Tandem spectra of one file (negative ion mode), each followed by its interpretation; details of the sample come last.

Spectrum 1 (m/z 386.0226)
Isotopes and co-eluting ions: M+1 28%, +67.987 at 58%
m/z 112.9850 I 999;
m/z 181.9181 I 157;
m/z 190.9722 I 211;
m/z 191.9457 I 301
Reads as inorganic or metal-containing ion. Elutes at 101 s. CE 25.

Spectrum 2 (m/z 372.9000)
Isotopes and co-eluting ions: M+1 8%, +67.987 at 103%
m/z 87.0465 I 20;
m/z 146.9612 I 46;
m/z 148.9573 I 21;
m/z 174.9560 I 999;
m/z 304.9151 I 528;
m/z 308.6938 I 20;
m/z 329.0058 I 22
Reads as inorganic or metal-containing ion. Elutes at 106 s. CE 25.

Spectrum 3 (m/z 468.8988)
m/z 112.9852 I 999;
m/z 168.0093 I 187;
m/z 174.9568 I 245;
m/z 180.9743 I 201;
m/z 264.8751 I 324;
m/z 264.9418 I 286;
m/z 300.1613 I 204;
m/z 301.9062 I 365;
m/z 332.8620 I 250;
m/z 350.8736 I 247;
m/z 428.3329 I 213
Reads as inorganic or metal-containing ion. Elutes at 106 s. CE 25.

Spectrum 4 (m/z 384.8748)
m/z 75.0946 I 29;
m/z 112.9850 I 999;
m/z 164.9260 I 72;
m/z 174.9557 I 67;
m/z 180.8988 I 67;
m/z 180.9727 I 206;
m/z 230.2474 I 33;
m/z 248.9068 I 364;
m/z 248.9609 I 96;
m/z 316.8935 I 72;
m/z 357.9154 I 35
Reads as inorganic or metal-containing ion. The spectrum may be mixed. Elutes at 107 s. CE 25.

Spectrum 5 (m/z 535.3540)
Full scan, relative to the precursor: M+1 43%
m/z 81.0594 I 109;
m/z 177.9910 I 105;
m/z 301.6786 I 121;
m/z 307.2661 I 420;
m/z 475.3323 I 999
Losses from the precursor: C2H4O2 to 475.3323. Candidate ion formulas, none certain: C26H52N2O7P-, score 0.69. If C26H52N2O7P-: fragments: 475.3323 C24H48N2O5P-, 307.2661 C20H35O2-, 177.9910 C4H5NO5P-. Elutes at 107 s. CE 25.

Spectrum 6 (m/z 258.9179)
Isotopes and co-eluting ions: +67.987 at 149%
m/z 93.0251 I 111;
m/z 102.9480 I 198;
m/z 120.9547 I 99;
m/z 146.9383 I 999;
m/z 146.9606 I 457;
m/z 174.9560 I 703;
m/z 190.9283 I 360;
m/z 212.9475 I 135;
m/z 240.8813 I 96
Reads as inorganic or metal-containing ion. Elutes at 114 s. CE 25.

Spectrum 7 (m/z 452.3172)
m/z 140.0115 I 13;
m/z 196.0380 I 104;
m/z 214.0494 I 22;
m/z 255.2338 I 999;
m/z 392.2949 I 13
Candidate ion formulas, none certain: C22H47NO6P-, score 0.53. If right, neutral C22H48NO6P, [M-H]-. If C22H47NO6P-: fragments: 255.2338 C16H31O2-, 196.0380 C5H11NO5P-. The spectrum may be mixed. Elutes at 118 s. CE 25.

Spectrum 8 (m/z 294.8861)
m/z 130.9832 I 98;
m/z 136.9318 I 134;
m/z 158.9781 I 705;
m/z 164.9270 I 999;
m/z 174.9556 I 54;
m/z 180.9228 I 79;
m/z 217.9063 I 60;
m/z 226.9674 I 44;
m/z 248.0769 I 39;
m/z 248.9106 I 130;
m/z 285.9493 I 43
Reads as inorganic or metal-containing ion. The spectrum may be mixed. Elutes at 119 s. CE 25.

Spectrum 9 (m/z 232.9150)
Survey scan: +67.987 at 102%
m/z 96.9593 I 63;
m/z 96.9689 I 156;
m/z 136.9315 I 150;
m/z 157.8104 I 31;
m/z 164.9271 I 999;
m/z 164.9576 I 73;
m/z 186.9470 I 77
Reads as inorganic or metal-containing ion. Elutes at 120 s. CE 25.

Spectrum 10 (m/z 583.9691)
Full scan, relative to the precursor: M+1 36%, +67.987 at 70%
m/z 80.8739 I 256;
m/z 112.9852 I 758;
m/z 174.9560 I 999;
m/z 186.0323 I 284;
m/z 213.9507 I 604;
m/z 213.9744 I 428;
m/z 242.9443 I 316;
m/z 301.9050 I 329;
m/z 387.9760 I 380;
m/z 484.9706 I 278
Reads as inorganic or metal-containing ion. Elutes at 130 s. CE 25.

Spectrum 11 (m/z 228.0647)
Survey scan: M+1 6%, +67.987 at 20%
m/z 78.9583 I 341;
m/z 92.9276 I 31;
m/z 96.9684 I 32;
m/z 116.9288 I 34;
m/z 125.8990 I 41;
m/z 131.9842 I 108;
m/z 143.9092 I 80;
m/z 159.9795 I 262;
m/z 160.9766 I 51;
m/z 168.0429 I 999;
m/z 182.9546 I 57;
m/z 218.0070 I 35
Ion formula probably C6H15NO6P-. This spectrum alone may not be enough to confirm it. Elutes at 131 s. CE 25.
Peak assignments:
- 168.0429: C4H11NO4P- (C2H4O2 lost)

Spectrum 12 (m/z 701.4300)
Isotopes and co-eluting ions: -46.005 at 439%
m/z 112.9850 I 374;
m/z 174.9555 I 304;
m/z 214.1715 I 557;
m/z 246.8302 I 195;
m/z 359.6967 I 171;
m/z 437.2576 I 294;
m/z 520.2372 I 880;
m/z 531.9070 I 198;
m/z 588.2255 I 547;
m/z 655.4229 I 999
Ion formula probably C40H61O10-. Another ion of the same compound would help confirm this. Much of the strong signal is not assigned to this ion. Elutes at 134 s. CE 25.

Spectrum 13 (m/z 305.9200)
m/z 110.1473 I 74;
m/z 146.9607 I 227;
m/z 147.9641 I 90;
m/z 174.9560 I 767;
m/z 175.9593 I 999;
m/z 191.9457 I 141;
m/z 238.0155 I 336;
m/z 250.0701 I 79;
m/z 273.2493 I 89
Reads as inorganic or metal-containing ion. Elutes at 136 s. CE 25.

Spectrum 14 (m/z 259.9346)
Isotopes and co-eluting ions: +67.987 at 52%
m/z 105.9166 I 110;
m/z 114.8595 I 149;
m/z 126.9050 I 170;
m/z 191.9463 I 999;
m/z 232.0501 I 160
Reads as inorganic or metal-containing ion. Elutes at 141 s. CE 25.

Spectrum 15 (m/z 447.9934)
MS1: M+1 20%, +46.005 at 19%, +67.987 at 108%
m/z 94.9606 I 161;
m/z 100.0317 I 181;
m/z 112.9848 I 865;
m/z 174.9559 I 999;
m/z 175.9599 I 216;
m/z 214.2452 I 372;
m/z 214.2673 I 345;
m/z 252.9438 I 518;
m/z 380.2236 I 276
Reads as inorganic or metal-containing ion. Elutes at 146 s. CE 25.

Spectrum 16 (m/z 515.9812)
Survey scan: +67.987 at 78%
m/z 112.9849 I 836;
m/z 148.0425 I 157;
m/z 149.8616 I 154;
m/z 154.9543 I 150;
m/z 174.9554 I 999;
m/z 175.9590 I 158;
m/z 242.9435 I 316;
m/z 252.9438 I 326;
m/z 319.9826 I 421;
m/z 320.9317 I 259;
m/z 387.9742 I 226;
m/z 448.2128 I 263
Reads as inorganic or metal-containing ion. Elutes at 148 s. CE 25.

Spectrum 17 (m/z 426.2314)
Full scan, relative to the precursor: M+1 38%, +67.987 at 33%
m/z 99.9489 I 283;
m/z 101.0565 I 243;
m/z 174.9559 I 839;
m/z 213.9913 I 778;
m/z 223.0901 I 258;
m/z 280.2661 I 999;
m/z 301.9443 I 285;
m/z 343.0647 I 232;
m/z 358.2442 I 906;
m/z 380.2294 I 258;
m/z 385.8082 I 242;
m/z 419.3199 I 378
Ion formula probably C20H37NNaO5S-. Another ion of the same compound would help confirm this. Elutes at 148 s. CE 25.

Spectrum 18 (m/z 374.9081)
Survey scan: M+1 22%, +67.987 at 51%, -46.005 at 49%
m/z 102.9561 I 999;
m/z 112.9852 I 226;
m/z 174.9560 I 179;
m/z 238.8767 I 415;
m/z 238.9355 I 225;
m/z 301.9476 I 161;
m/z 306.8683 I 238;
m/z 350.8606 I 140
Reads as inorganic or metal-containing ion. Elutes at 148 s. CE 25.

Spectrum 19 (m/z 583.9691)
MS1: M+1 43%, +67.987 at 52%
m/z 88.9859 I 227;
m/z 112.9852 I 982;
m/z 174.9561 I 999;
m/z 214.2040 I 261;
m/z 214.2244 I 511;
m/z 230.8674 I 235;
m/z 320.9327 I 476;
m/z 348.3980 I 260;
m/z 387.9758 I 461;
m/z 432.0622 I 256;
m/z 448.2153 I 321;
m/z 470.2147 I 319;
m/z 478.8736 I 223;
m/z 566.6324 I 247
Reads as inorganic or metal-containing ion. Elutes at 151 s. CE 25.

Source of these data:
Organism or sample type: Homo sapiens
MS platform: ABI Sciex 6600 TripleTOF
Study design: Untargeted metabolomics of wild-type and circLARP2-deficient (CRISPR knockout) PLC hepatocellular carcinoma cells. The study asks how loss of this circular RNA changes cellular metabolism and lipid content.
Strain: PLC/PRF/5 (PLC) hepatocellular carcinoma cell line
Genotype: circLARP2 knockout
Material: Cultured cells
Run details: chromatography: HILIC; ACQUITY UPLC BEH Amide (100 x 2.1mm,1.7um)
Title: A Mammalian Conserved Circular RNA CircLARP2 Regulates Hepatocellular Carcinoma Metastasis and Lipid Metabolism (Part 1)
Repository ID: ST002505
